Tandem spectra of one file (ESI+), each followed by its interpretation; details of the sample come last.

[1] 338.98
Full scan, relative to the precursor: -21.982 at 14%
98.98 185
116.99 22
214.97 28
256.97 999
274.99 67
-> Likely inorganic or metal-containing ion. (p = 0.80). RT = 4.4 min

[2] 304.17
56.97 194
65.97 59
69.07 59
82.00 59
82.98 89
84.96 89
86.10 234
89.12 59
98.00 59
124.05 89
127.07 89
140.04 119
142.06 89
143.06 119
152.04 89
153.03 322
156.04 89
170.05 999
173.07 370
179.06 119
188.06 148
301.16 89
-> Ion formula probably C14H26NO6+. The call may need more than this one scan. RT = 4.1 min

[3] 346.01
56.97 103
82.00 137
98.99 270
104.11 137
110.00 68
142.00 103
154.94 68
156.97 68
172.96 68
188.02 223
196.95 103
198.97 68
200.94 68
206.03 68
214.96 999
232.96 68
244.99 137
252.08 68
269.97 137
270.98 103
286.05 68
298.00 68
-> Likely inorganic or metal-containing ion. This scan alone may not settle the call. (p = 0.76). RT = 4.4 min

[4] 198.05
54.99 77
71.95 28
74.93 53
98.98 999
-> Likely inorganic or metal-containing ion. (p = 0.80). RT = 3.3 min

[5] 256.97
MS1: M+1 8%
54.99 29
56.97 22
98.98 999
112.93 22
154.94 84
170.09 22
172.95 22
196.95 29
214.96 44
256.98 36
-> Likely inorganic or metal-containing ion. (p = 0.80). RT = 4.4 min

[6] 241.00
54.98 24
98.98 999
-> Likely inorganic or metal-containing ion. (p = 0.80). RT = 3.2 min

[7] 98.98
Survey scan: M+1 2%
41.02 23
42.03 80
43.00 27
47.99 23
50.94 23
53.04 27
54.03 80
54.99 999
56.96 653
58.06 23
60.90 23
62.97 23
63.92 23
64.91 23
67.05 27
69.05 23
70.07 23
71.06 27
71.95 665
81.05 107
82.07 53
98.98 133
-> Likely inorganic or metal-containing ion. (p = 0.80). RT = 3.2 min

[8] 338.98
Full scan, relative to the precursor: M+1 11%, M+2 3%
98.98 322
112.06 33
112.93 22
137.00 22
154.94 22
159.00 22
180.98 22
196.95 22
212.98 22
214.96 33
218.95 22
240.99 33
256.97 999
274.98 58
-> Likely inorganic or metal-containing ion. (p = 0.80). RT = 3.2 min

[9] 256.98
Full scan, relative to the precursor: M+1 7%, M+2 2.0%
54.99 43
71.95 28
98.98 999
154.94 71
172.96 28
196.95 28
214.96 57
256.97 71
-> Likely inorganic or metal-containing ion. (p = 0.80). RT = 3.2 min

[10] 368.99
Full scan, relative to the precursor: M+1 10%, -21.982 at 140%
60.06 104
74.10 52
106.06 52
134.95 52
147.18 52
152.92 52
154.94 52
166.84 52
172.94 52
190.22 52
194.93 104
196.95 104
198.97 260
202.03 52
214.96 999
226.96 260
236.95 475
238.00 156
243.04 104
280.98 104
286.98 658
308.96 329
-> Likely inorganic or metal-containing ion. This scan alone may not settle the call. (p = 0.78). RT = 3.8 min

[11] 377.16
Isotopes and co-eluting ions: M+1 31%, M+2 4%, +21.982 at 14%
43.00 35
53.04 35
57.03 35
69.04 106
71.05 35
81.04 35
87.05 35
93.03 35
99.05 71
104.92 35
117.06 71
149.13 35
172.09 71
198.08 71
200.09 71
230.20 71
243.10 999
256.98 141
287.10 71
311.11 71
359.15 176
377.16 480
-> Ion formula probably C20H25O7+. RT = 3.3 min

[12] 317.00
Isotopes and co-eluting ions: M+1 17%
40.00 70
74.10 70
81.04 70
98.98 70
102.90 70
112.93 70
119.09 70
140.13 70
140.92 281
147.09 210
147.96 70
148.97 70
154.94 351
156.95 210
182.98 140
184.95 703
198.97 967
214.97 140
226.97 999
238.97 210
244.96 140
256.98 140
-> Likely inorganic or metal-containing ion. This scan alone may not settle the call. (p = 0.75). RT = 3.7 min

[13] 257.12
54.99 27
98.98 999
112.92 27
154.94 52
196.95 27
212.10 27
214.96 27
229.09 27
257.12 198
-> Likely inorganic or metal-containing ion. (p = 0.80) The spectrum may be mixed. RT = 3.4 min

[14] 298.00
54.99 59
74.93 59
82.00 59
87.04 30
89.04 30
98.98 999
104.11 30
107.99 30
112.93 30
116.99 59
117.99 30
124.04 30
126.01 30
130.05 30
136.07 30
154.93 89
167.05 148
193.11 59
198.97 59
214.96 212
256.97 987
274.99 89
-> Likely inorganic or metal-containing ion. (p = 0.80). RT = 4.2 min

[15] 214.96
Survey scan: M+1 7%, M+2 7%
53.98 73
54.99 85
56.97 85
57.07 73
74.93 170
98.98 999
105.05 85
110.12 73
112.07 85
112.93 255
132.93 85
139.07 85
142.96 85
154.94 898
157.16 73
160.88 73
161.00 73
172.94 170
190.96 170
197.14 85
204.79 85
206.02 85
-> Likely inorganic or metal-containing ion. This scan alone may not settle the call. (p = 0.76). RT = 3.2 min

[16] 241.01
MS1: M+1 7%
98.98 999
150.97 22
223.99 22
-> Likely inorganic or metal-containing ion. (p = 0.80). RT = 3.6 min

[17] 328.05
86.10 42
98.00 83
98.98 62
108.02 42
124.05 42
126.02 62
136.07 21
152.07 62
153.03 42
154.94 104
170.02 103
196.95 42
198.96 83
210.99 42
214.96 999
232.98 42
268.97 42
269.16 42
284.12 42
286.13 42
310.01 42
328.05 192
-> Likely inorganic or metal-containing ion. This scan alone may not settle the call. (p = 0.76). RT = 4.0 min

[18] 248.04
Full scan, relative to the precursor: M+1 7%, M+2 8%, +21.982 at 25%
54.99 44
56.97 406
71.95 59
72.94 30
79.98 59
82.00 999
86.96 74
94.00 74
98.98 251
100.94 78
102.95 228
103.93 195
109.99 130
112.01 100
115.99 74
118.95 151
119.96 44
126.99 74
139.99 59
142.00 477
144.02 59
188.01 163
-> Likely inorganic or metal-containing ion. This scan alone may not settle the call. (p = 0.78). RT = 4.4 min

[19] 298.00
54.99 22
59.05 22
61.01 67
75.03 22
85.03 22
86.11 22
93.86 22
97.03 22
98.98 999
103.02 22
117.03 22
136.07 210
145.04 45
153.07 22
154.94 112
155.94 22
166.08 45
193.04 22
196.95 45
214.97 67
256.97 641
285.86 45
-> Likely inorganic or metal-containing ion. (p = 0.80) The spectrum may be mixed. RT = 3.3 min

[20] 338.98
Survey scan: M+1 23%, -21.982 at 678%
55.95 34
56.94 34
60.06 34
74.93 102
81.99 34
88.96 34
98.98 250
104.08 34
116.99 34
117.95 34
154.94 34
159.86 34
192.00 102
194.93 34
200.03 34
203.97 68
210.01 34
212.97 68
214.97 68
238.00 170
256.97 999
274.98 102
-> Likely inorganic or metal-containing ion. This scan alone may not settle the call. (p = 0.77). RT = 3.8 min

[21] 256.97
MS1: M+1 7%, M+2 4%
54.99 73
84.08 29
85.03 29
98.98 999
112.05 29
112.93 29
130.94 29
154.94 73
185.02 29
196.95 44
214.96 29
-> Likely inorganic or metal-containing ion. (p = 0.80). RT = 4.0 min

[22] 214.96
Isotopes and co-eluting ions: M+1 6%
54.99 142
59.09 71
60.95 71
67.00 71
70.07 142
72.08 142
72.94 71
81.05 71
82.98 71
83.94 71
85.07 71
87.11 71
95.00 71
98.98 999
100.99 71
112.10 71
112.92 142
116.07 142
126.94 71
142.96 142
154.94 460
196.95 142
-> Likely inorganic or metal-containing ion. This scan alone may not settle the call. (p = 0.78). RT = 4.1 min

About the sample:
Organism: Homo sapiens
Acquired on: ABI Sciex 6600 TripleTOF
This injection: genotype: wild type; material: breast cancer cells; strain: MCF-7; chromatography: Reversed phase; ACQUITY UPLC BEH Amide (100 x 2.1mm,1.7um)
Project: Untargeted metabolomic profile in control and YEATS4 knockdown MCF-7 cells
